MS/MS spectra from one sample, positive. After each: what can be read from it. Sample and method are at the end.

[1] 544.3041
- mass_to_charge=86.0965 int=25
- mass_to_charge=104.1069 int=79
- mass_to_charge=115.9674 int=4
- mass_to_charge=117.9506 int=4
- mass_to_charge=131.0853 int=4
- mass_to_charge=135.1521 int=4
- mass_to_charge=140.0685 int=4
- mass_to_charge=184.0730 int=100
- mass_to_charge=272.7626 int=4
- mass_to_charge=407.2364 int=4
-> Low-mass fragments fit 104.1069 C5H14NO+, 86.0965 C5H12N+. Commonly read as 104.1069 (choline), though other structures fit. Retention time: 4.6 min.

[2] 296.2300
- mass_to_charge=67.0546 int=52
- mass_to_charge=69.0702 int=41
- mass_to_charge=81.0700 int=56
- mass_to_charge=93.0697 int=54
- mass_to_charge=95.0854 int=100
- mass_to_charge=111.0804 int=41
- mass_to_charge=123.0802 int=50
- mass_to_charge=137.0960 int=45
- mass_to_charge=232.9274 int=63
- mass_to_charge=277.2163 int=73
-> A weak lead: FA 18:3;O, C18H30O3, [M+H]+. The selected precursor is its M+1 isotope peak. Confidence 0.51. Retention time: 4.7 min.

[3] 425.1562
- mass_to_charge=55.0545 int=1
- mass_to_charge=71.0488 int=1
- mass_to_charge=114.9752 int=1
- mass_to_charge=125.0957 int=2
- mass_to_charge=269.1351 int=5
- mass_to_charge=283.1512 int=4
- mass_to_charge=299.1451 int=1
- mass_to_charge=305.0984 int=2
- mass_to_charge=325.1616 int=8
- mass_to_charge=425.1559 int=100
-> Tentative composition C22H26NaO7+. Retention time: 4.8 min.

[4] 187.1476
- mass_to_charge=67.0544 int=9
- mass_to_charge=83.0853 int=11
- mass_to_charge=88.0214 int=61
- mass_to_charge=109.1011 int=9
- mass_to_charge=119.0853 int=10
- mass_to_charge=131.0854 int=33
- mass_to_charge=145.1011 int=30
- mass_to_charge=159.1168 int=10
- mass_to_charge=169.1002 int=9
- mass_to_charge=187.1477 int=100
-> Neutral losses: C2H4 to 159.1168, C3H6 to 145.1011, C4H8 to 131.0854, C5H8 to 119.0853. Tentative composition C14H19+. May be an in-source fragment. Confidence 0.75. Retention time: 5.0 min.

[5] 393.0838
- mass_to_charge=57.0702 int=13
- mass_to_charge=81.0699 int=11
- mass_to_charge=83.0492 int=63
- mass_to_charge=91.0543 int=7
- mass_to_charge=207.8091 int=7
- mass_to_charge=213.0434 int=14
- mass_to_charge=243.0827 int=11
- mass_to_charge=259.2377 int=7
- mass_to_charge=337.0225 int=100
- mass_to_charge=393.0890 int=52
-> Neutral losses: C4H8 to 337.0225. Low-mass fragments fit 91.0543 C7H7+, 83.0492 C5H7O+, 81.0699 C6H9+, 57.0702 C4H9+. Retention time: 5.0 min.

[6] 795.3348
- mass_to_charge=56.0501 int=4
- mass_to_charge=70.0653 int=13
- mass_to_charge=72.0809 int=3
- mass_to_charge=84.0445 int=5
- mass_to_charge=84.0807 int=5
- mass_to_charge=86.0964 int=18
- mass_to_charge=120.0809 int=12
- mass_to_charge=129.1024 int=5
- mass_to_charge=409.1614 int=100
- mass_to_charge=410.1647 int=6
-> Low-mass fragments fit 129.1024 C6H13N2O+, 120.0809 C8H10N+, 86.0964 C5H12N+, 84.0445 C4H6NO+, 70.0653 C4H8N+. Commonly read as 86.0964 (leucine or isoleucine immonium), though other structures fit. Retention time: 5.1 min.

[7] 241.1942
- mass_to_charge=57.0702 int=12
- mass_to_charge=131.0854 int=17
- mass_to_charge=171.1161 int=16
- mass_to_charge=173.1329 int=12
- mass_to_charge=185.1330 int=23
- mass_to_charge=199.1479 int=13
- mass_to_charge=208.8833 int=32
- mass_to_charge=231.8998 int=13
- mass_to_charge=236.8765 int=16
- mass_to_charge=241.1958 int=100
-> Neutral losses: C3H6 to 199.1479, C4H8 to 185.1330, C5H8 to 173.1329. The ion is C18H25+. Confidence 0.99. Retention time: 5.2 min.

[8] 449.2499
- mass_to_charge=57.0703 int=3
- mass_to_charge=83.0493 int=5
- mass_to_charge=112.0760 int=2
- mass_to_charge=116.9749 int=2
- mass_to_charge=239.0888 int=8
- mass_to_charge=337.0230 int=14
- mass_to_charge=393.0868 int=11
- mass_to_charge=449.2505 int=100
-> Tentative composition C23H38NaO7+. This scan alone may not settle the call. Retention time: 5.3 min.

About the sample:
Sample origin: Mus musculus
Mass spectrometer: Q Exactive
Preparation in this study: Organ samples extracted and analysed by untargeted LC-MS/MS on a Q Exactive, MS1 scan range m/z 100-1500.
Sex: female
Material: heart
Study: ABX 3D Mouse Plates 22-28
Keywords: 3DMouse
MassIVE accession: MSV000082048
